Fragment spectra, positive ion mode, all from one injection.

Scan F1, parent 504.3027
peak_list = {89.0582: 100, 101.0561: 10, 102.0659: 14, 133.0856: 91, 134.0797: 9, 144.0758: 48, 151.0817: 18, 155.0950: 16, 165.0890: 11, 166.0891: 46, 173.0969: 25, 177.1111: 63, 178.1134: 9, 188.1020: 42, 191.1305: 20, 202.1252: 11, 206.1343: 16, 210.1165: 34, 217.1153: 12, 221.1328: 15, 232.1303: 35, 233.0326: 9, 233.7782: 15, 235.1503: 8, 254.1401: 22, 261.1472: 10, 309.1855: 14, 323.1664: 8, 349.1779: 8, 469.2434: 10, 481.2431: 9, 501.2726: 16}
Composition C21H46NO12+; not identified further. A better scan would help confirm this. Retention 3.6 min.

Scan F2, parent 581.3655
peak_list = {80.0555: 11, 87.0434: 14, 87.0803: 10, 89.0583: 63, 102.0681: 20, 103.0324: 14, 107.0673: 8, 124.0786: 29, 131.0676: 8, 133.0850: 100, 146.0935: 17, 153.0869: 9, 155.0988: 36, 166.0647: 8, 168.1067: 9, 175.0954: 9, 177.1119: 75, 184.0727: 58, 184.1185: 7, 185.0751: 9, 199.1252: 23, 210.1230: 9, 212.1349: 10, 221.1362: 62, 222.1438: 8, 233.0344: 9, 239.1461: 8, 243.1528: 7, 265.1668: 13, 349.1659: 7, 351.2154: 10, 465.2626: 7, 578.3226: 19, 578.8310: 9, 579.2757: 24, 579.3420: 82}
Fragments with one fitting formula: 87.0803 C5H11O+, 87.0434 C4H7O2+. No confident formula. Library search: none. Retention 3.8 min.

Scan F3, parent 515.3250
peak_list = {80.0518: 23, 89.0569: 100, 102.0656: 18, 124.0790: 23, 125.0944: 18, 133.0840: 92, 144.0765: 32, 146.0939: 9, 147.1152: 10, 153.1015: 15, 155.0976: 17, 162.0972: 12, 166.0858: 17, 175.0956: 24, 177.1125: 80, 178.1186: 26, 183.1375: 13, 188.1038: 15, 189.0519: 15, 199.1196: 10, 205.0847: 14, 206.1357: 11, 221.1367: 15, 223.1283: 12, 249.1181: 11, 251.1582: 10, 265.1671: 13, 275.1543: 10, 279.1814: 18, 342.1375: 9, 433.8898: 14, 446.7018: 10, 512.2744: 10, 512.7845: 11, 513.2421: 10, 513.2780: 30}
Ion formula probably C23H48NO11+. What was isolated is the M+1 isotope of that ion. Retention 3.7 min.

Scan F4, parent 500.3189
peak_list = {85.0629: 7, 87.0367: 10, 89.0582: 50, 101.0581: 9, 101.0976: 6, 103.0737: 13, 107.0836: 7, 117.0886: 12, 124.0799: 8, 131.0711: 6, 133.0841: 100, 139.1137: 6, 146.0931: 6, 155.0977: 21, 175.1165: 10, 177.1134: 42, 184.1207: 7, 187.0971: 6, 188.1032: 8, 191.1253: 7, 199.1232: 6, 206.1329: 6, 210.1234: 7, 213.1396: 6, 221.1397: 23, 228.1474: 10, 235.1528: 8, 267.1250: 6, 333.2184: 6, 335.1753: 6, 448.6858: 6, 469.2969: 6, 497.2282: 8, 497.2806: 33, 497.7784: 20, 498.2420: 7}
Ion formula probably C26H46NO8+. A better scan would help confirm this. Much of the strong signal is not assigned to this ion. Retention 3.8 min.

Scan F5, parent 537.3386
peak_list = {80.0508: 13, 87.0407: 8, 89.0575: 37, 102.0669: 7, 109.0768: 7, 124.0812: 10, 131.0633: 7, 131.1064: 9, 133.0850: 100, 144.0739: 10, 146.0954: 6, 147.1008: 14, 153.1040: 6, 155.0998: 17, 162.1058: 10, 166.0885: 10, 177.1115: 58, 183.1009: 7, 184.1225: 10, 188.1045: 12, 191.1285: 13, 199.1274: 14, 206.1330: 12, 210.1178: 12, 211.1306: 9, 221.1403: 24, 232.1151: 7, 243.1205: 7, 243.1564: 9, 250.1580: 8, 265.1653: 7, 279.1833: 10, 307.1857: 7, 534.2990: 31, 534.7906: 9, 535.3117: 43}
Ion formula probably C27H54O6PS+. A better scan would help confirm this. Retention 3.7 min.

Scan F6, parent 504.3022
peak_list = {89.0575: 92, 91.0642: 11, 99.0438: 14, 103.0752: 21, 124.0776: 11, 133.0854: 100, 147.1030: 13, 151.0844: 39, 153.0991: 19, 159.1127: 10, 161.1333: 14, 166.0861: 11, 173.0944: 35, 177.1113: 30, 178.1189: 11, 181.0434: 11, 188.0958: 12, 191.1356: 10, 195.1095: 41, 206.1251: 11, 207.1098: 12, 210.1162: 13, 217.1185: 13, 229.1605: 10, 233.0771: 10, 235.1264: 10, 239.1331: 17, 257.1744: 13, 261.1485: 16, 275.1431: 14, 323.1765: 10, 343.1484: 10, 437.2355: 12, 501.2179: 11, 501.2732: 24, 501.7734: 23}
Ion formula probably C21H46NO12+. Retention 3.6 min.

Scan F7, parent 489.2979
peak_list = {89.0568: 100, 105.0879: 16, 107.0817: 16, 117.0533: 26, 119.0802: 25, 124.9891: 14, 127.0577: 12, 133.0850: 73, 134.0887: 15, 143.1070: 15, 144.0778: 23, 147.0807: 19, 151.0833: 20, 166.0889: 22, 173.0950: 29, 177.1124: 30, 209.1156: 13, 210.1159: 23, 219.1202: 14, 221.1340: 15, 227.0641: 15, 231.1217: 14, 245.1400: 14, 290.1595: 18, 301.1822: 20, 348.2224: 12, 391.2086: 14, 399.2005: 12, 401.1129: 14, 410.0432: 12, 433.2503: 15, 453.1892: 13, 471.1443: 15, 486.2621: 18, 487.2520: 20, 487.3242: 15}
Fragments with one fitting formula: 119.0802 C4H11N2O2+, 117.0533 C5H9O3+. No confident formula. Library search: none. Retention 3.7 min.

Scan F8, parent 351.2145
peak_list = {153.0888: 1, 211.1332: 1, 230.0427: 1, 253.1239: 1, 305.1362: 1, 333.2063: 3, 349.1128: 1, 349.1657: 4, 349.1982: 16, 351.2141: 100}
Ion formula probably C20H31O5+. A better scan would help confirm this. Retention 3.6 min.

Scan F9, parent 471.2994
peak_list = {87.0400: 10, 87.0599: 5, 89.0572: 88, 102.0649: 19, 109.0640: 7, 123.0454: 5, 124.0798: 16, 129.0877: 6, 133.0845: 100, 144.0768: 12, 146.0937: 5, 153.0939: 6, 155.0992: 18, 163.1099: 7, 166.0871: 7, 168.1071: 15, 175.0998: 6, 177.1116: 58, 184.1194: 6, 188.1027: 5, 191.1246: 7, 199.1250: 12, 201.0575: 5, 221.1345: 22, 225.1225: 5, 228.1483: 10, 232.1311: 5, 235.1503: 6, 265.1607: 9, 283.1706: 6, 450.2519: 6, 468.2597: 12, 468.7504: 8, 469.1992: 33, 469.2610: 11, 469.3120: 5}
Ion formula probably C21H44NO10+. What was isolated is the M+1 isotope of that ion. Retention 3.6 min.

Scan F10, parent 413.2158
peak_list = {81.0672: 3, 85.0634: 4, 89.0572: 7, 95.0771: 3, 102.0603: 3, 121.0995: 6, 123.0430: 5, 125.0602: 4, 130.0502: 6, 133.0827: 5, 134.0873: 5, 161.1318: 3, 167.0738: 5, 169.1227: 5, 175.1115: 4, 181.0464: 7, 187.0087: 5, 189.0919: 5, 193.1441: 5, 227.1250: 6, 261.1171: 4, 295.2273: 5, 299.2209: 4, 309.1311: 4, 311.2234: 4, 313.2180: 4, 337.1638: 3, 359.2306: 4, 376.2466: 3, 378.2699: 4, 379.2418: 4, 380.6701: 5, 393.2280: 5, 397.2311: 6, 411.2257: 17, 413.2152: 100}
Ion formula probably C21H33O8+. A better scan would help confirm this. Retention 3.8 min.

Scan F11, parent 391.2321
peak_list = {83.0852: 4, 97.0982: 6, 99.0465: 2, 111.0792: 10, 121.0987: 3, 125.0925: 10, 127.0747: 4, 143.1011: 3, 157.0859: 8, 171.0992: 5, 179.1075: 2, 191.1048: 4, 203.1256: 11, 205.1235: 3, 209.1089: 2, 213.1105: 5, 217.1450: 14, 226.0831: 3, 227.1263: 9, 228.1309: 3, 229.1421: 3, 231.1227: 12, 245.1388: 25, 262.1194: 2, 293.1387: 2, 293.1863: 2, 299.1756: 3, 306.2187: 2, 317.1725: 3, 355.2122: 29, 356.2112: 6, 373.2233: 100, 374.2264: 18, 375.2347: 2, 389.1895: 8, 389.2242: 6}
Ion formula probably C19H35O8+. A better scan would help confirm this. Retention 3.8 min.

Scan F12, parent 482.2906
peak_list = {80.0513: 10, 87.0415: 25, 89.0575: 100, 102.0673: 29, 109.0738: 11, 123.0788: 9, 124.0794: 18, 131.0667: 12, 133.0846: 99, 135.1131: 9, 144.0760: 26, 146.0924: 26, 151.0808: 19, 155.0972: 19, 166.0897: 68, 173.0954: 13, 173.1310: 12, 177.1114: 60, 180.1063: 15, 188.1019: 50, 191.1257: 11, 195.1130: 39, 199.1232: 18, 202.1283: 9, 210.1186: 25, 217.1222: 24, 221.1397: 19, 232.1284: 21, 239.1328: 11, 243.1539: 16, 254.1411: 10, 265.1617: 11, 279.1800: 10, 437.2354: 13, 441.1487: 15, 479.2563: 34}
Ion formula probably C29H40NO5+. Much of the strong signal is not assigned to this ion. Retention 3.6 min.

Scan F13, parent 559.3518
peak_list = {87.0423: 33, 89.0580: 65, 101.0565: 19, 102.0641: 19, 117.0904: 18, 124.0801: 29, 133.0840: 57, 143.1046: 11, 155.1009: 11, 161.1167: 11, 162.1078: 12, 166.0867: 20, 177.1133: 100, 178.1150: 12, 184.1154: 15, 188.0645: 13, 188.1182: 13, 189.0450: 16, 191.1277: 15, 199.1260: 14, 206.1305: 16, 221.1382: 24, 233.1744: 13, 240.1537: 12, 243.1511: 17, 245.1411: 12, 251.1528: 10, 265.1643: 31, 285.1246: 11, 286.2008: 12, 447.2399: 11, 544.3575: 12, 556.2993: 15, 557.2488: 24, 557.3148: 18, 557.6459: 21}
Ion formula probably C25H52NO12+. What was isolated is the M+1 isotope of that ion. Retention 3.7 min.

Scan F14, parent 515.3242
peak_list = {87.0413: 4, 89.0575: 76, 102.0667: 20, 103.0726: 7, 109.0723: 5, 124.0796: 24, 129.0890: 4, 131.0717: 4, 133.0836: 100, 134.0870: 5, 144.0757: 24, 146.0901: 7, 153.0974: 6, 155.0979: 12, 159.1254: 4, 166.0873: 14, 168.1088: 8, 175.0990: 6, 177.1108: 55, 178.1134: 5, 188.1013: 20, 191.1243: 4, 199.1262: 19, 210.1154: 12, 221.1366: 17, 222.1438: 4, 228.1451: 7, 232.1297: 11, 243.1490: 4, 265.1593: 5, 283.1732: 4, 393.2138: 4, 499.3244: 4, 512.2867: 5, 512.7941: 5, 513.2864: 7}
Ion formula probably C23H48NO11+. What was isolated is the M+1 isotope of that ion. Retention 3.7 min.

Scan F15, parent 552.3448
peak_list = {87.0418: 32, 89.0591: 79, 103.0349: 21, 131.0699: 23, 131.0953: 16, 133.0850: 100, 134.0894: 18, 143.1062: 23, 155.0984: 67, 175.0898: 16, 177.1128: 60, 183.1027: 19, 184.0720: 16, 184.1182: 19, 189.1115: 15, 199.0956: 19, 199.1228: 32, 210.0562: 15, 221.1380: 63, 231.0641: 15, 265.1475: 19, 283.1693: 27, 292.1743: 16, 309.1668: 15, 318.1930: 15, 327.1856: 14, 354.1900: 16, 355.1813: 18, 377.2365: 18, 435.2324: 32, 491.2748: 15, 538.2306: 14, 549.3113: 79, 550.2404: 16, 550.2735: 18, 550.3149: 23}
Fragments with one fitting formula: 143.1062 C8H15O2+, 131.0699 C6H11O3+, 89.0591 C4H9O2+. Commonly read as 89.0591 (polyethylene glycol unit), though other structures fit. No confident formula. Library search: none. Retention 3.6 min.

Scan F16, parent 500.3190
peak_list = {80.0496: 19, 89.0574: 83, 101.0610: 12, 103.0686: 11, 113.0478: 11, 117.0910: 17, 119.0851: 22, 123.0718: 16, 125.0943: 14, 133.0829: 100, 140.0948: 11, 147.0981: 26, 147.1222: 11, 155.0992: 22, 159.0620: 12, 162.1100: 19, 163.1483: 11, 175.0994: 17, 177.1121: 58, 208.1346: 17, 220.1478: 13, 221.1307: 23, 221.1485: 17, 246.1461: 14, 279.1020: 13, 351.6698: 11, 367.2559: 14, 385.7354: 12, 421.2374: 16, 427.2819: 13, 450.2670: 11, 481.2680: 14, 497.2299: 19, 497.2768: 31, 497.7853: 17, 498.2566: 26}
Ion formula probably C26H46NO8+. A better scan would help confirm this. Much of the strong signal is not assigned to this ion. Retention 3.8 min.
